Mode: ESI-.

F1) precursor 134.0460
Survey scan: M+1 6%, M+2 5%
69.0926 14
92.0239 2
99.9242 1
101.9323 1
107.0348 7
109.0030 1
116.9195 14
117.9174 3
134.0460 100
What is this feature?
Tentative composition C4H8NO4-. A better scan would help confirm this. Retention time: 0.9 min. CE 21.5.

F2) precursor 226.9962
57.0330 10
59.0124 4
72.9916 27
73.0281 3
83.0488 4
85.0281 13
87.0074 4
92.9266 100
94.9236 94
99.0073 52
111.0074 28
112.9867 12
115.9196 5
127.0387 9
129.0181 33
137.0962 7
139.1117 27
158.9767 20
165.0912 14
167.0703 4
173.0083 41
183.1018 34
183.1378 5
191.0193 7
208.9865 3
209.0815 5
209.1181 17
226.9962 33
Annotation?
The ion is C6H8ClO7-. Another ion of the same compound would help confirm this. The spectrum may be mixed. Retention time: 0.9 min. CE 21.5.

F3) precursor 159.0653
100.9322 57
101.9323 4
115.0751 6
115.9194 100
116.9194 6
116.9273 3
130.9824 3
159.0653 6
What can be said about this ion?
Likely inorganic or metal-containing ion. Estimated probability 0.80. The spectrum may be mixed. Retention time: 1.0 min. CE 21.5.

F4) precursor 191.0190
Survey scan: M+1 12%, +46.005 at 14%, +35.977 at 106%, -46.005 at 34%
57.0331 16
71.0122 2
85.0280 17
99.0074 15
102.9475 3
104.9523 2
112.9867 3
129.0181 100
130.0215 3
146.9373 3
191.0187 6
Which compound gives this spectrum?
Tentative composition C6H7O7-. Another ion of the same compound would help confirm this. Retention time: 0.9 min. CE 21.5.

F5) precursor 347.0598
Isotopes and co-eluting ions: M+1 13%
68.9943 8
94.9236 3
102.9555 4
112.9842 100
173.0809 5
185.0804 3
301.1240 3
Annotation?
Tentative composition C11H14F3O9-. Another ion of the same compound would help confirm this. Retention time: 1.0 min. CE 21.5.

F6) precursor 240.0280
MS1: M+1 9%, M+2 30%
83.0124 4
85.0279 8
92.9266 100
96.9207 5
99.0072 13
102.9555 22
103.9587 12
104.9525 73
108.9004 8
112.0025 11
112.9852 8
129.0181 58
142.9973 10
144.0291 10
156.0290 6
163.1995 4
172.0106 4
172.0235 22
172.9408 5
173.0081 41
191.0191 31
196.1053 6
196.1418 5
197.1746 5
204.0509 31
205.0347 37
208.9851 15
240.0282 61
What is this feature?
Precursor loses CH5N to 208.9851, HCl to 204.0509. Retention time: 0.9 min. CE 21.5.

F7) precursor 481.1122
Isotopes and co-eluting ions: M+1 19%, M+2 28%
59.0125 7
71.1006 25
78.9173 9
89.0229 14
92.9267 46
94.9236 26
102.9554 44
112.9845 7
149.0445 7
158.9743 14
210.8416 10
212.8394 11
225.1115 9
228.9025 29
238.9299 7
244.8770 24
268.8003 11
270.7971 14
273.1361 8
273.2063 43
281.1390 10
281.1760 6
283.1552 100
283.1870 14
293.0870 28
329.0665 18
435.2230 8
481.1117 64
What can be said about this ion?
Tentative composition C19H26ClO12-. Much of the strong signal is not assigned to this ion. Retention time: 0.9 min. CE 21.5.

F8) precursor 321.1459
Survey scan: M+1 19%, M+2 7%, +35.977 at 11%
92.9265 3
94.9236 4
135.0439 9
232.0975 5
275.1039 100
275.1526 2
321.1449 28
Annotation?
Tentative composition C16H21N2O5-. Estimated probability 0.83. Retention time: 1.0 min. CE 21.5.
Peak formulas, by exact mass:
- 232.0975: C13H14NO3- (loss of C3H7NO2)
- 275.1039: C14H15N2O4- (loss of C2H6O)
- 321.1449: C16H21N2O5- precursor

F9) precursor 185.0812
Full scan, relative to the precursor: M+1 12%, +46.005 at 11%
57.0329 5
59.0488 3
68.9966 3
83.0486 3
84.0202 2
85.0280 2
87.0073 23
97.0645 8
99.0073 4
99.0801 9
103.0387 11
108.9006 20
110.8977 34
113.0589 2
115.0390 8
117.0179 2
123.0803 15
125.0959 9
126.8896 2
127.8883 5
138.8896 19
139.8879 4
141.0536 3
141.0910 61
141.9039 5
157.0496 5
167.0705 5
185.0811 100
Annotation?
C9H13O4-; most likely C9H14O4 as [M-H]-. No structure assigned. Retention time: 0.9 min. CE 21.5.

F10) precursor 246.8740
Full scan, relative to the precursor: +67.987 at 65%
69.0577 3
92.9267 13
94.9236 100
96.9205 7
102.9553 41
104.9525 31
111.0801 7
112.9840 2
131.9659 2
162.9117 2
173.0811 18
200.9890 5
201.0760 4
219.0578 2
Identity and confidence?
Likely inorganic or metal-containing ion. Estimated probability 0.80. Retention time: 0.9 min. CE 21.5.

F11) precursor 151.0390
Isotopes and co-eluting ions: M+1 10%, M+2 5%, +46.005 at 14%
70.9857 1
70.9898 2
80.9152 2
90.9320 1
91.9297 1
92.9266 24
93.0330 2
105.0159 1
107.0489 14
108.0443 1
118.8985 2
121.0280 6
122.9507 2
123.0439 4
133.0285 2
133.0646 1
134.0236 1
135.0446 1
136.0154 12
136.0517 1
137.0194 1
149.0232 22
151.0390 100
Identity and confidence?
Precursor loses CO to 123.0439, CH2O to 121.0280, CO2 to 107.0489. Retention time: 1.0 min. CE 21.5.

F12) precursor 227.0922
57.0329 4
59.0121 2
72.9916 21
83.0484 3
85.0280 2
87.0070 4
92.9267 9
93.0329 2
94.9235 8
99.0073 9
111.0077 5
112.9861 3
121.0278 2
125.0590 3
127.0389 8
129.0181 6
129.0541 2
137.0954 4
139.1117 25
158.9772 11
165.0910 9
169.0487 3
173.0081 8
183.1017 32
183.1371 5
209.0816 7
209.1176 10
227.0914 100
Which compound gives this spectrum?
Tentative composition C11H15O5-. This spectrum alone may not be enough to confirm it. The spectrum may be mixed. Retention time: 1.0 min. CE 21.5.

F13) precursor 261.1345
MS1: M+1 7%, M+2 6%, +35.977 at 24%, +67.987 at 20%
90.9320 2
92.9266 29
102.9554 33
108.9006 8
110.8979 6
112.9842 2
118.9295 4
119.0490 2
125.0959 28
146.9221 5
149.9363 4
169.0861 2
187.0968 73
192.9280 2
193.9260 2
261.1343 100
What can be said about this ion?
The ion is C12H21O6-. A better scan would help confirm this. Retention time: 0.9 min. CE 21.5.

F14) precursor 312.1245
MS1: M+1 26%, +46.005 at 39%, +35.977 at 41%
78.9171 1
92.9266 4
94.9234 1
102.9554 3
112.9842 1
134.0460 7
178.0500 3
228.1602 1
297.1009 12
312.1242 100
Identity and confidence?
Likely feruloyltyramine, COc1cc(C=CC(=O)NCCc2ccc(O)cc2)ccc1O or a close isomer (C18H19NO4, [M-H]-). Estimated probability 0.83. Retention time: 1.0 min. CE 21.5.
Peak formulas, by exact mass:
- 134.0460: C4H8NO4-
- 178.0500: C9H8NO3-
- 297.1009: C17H15NO4-•
- 312.1242: C18H18NO4- precursor
Candidates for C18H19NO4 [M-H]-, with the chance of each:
- feruloyltyramine, COc1cc(C=CC(=O)NCCc2ccc(O)cc2)ccc1O: 0.49
- COc1ccc(C=CC(=O)NCCc2ccc(O)cc2)cc1O: 0.05
- N-Caffeoyl O-methyltyramine, COc1ccc(CCNC(=O)C=Cc2ccc(O)c(O)c2)cc1: 0.04
- not listed: 0.42

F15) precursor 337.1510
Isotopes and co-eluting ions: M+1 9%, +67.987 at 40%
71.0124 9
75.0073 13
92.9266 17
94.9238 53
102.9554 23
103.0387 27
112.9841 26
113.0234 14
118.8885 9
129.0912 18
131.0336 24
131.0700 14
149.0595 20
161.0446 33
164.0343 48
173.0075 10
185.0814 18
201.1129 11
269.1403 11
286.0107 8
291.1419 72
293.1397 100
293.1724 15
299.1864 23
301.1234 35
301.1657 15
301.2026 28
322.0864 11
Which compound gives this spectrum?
Tentative composition C14H25O9-. A better scan would help confirm this. Retention time: 1.0 min. CE 21.5.

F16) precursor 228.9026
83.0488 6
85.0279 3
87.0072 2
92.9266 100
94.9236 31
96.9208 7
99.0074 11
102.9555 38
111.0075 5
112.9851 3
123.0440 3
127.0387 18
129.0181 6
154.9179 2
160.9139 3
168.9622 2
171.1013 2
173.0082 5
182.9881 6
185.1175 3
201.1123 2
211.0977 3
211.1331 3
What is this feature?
Likely inorganic or metal-containing ion. Estimated probability 0.80. The spectrum may be mixed. Retention time: 0.9 min. CE 21.5.

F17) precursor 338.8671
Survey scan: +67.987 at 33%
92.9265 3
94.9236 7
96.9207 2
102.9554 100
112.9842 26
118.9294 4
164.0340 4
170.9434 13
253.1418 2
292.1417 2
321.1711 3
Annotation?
Likely inorganic or metal-containing ion. Estimated probability 0.80. Retention time: 0.9 min. CE 21.5.

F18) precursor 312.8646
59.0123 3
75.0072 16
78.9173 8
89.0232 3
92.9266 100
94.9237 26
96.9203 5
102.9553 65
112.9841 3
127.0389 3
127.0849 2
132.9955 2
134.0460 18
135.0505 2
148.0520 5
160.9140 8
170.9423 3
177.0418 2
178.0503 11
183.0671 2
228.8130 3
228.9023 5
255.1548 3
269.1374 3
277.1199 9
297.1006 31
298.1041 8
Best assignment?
Likely inorganic or metal-containing ion. Estimated probability 0.80. The spectrum may be mixed. Retention time: 0.9 min. CE 21.5.

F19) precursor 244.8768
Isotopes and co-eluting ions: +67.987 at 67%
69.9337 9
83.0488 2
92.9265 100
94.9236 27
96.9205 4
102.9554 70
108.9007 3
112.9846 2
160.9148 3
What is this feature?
Likely inorganic or metal-containing ion. Estimated probability 0.80. Retention time: 0.9 min. CE 21.5.

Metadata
Organism or sample type: Solanum lycopersicum
MS platform: Thermo Q Exactive Plus Orbitrap
Strain: Moneymaker
Method: C30 reversed phase, negative mode
Extract: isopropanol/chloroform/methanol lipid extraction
Treatment: control (no waterlogging)
Material: roots
Run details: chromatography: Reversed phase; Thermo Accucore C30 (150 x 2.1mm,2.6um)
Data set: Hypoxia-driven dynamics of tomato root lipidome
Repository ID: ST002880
